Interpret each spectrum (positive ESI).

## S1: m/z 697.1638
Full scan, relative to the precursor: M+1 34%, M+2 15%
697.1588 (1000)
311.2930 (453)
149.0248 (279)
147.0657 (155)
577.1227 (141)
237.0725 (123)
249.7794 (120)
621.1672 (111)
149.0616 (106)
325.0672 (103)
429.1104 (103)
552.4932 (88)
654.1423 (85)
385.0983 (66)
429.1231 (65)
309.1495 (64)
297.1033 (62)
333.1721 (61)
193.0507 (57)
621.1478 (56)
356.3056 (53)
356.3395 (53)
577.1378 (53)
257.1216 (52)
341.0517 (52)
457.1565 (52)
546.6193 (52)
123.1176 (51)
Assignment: By mass alone: 147.0657 C6H11O4+. RT = 16.1 min Energy setting: 15.

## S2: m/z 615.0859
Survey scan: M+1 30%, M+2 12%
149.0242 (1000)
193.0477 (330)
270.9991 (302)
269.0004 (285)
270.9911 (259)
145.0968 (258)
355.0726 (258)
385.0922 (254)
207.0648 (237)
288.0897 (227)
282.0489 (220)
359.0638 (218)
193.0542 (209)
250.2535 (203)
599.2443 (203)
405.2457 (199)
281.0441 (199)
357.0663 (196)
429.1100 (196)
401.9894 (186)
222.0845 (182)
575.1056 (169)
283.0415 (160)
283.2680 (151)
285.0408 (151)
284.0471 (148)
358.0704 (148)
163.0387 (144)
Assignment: Unassigned. RT = 16.1 min Energy setting: 15.

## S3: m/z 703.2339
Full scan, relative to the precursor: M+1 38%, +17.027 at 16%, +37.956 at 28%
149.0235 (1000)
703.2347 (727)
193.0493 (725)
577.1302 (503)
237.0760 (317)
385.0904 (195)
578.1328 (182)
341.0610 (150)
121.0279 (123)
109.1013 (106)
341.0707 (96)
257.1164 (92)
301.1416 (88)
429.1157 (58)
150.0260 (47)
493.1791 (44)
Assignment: By mass alone: 109.1013 C8H13+. RT = 16.1 min Energy setting: 15.

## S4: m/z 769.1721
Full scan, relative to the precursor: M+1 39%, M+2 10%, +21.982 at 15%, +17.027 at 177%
193.0491 (1000)
149.0232 (533)
769.1734 (366) (C40H33O16+ precursor)
194.0516 (92)
385.0899 (62)
121.0281 (57) (C7H5O2+)
341.0607 (48)
150.0264 (47)
Assignment: Tentatively O=C1OCCOC(=O)c2ccc(cc2)C(=O)OCCOC(=O)c2ccc(cc2)C(=O)OCCOC(=O)c2ccc(cc2)C(=O)OCCOC(=O)c2ccc1cc2 (C40H32O16, [M+H]+). Estimated probability 0.54. RT = 16.2 min Energy setting: 15.
Possible structures for C40H32O16 [M+H]+ (probability): O=C1OCCOC(=O)c2ccc(cc2)C(=O)OCCOC(=O)c2ccc(cc2)C(=O)OCCOC(=O)c2ccc(cc2)C(=O)OCCOC(=O)c2ccc1cc2 (54%); not listed (46%)

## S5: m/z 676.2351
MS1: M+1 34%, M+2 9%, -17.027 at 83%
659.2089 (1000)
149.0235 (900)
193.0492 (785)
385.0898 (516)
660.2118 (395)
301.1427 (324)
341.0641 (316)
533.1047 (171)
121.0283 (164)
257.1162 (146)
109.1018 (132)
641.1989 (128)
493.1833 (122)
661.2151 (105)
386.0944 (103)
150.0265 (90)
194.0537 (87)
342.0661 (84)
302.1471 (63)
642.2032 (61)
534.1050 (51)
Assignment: By mass alone: 121.0283 C7H5O2+, 109.1018 C8H13+. RT = 16.2 min Energy setting: 15.

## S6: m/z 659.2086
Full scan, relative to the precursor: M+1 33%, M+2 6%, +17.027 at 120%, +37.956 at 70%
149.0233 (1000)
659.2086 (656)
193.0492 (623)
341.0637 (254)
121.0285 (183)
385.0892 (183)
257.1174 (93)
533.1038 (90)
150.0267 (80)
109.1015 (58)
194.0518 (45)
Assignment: By mass alone: 109.1015 C8H13+. RT = 16.3 min Energy setting: 15.

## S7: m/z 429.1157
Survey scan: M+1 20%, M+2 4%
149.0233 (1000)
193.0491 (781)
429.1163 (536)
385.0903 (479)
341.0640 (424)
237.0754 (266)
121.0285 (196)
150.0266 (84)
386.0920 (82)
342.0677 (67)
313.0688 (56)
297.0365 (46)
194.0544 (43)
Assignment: Unknown. RT = 16.3 min Energy setting: 15.

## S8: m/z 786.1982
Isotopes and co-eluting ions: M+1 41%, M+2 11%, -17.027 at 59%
193.0495 (1000)
769.1706 (726)
149.0235 (412)
770.1738 (326)
194.0530 (88)
771.1779 (70)
385.0882 (66)
341.0648 (52)
121.0289 (52) (C7H5O2+)
Assignment: Best ion formula, uncertain: C40H36NO16+. Estimated probability 0.84. RT = 16.4 min Energy setting: 15.

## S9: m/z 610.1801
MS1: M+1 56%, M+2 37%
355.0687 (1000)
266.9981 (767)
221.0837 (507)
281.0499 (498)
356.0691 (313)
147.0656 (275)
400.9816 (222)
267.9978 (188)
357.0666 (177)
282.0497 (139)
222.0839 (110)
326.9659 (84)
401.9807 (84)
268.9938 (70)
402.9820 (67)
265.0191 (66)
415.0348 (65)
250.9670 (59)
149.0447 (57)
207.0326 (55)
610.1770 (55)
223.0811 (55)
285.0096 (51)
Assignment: By mass alone: 149.0447 C5H9O5+, 147.0656 C6H11O4+. RT = 16.4 min Energy setting: 15.

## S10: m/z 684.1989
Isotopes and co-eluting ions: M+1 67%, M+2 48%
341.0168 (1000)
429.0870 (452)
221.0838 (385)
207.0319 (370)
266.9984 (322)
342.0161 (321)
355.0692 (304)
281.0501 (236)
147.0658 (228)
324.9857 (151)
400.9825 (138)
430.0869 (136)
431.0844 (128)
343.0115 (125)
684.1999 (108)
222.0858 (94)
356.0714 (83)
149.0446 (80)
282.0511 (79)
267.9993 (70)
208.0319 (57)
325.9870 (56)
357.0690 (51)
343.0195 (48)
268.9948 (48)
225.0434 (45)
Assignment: By mass alone: 149.0446 C5H9O5+, 147.0658 C6H11O4+. RT = 16.5 min Energy setting: 15.

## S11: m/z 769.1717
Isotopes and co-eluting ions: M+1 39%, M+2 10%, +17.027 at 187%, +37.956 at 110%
193.0493 (1000)
149.0234 (486)
769.1709 (416) (C40H33O16+ precursor)
194.0526 (109)
341.0646 (95)
121.0284 (75) (C7H5O2+)
385.0925 (58) (C20H17O8+)
150.0278 (43)
Assignment: Tentatively O=C1OCCOC(=O)c2ccc(cc2)C(=O)OCCOC(=O)c2ccc(cc2)C(=O)OCCOC(=O)c2ccc(cc2)C(=O)OCCOC(=O)c2ccc1cc2 (C40H32O16, [M+H]+). Estimated probability 0.54. RT = 16.5 min Energy setting: 15.
Possible structures for C40H32O16 [M+H]+ (probability): O=C1OCCOC(=O)c2ccc(cc2)C(=O)OCCOC(=O)c2ccc(cc2)C(=O)OCCOC(=O)c2ccc(cc2)C(=O)OCCOC(=O)c2ccc1cc2 (54%); not listed (46%)

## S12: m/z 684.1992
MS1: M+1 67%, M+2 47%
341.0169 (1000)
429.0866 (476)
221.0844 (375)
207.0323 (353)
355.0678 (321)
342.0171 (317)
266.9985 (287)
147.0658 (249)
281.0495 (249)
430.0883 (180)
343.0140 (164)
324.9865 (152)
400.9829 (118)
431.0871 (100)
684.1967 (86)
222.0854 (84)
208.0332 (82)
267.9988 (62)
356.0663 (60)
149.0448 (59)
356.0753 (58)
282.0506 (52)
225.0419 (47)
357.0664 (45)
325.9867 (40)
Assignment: By mass alone: 149.0448 C5H9O5+, 147.0658 C6H11O4+. RT = 16.7 min Energy setting: 15.

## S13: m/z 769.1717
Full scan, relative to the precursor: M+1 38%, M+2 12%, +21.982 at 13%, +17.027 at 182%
193.0493 (1000)
149.0232 (542)
769.1723 (442) (C40H33O16+ precursor)
341.0643 (92)
194.0514 (82)
121.0285 (69) (C7H5O2+)
385.0886 (64)
150.0269 (51)
Assignment: Tentatively O=C1OCCOC(=O)c2ccc(cc2)C(=O)OCCOC(=O)c2ccc(cc2)C(=O)OCCOC(=O)c2ccc(cc2)C(=O)OCCOC(=O)c2ccc1cc2 (C40H32O16, [M+H]+). Estimated probability 0.54. RT = 16.7 min Energy setting: 15.
Possible structures for C40H32O16 [M+H]+ (probability): O=C1OCCOC(=O)c2ccc(cc2)C(=O)OCCOC(=O)c2ccc(cc2)C(=O)OCCOC(=O)c2ccc(cc2)C(=O)OCCOC(=O)c2ccc1cc2 (54%); not listed (46%)

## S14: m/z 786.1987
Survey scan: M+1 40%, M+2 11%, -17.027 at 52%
193.0494 (1000)
769.1718 (747)
149.0233 (425)
770.1751 (364)
194.0525 (112)
771.1773 (107)
341.0648 (77)
121.0283 (49) (C7H5O2+)
Assignment: Best ion formula, uncertain: C40H36NO16+. Estimated probability 0.84. RT = 16.9 min Energy setting: 15.

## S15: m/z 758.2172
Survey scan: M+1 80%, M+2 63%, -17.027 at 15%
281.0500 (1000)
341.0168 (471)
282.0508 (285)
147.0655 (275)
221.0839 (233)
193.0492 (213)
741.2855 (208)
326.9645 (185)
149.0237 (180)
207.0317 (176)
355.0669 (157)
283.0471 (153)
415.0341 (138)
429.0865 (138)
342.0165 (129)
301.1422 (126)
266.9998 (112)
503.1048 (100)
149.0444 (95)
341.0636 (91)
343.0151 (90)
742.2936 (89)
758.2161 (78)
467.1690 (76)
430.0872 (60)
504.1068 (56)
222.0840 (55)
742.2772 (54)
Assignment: By mass alone: 149.0444 C5H9O5+, 147.0655 C6H11O4+. RT = 17.0 min Energy setting: 15.

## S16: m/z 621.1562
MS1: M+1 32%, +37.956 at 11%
149.0235 (1000)
621.1578 (847) (C32H29O13+ precursor)
193.0489 (620)
577.1308 (426)
385.0889 (177)
121.0286 (169) (C7H5O2+)
237.0753 (157) (C12H13O5+)
578.1331 (121)
150.0272 (84)
341.0670 (72) (C18H13O7+)
194.0536 (62)
341.0605 (57)
325.0681 (56)
429.1158 (52)
579.1374 (44)
Assignment: Tentatively O=C1OCCOCCOC(=O)c2ccc(cc2)C(=O)OCCOC(=O)c2ccc(cc2)C(=O)OCCOC(=O)c2ccc1cc2 (C32H28O13, [M+H]+). Estimated probability 0.57. RT = 17.2 min Energy setting: 15.
Possible structures for C32H28O13 [M+H]+ (probability): O=C1OCCOCCOC(=O)c2ccc(cc2)C(=O)OCCOC(=O)c2ccc(cc2)C(=O)OCCOC(=O)c2ccc1cc2 (57%); not listed (43%)

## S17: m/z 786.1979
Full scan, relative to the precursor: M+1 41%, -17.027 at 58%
193.0493 (1000)
769.1713 (782)
149.0233 (435)
770.1749 (379)
194.0522 (93)
771.1771 (92)
341.0627 (78)
385.0895 (72)
121.0289 (53) (C7H5O2+)
Assignment: Best ion formula, uncertain: C40H36NO16+. Estimated probability 0.84. RT = 17.2 min Energy setting: 15.

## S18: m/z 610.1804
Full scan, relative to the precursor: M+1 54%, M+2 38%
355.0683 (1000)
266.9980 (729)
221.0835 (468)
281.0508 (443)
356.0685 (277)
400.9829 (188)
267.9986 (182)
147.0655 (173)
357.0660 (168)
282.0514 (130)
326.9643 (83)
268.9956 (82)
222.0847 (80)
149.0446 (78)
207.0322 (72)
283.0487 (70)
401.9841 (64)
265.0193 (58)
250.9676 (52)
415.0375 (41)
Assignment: By mass alone: 149.0446 C5H9O5+, 147.0655 C6H11O4+. RT = 17.2 min Energy setting: 15.

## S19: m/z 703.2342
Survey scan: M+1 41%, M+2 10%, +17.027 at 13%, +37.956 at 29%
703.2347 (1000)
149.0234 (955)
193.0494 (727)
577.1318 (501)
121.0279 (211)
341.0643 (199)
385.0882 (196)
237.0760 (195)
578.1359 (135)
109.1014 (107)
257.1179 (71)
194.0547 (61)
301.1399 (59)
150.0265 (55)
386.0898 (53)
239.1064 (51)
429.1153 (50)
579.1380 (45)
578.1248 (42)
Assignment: By mass alone: 109.1014 C8H13+. RT = 17.2 min Energy setting: 15.

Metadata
Instrument: Waters SYNAPT G2-S
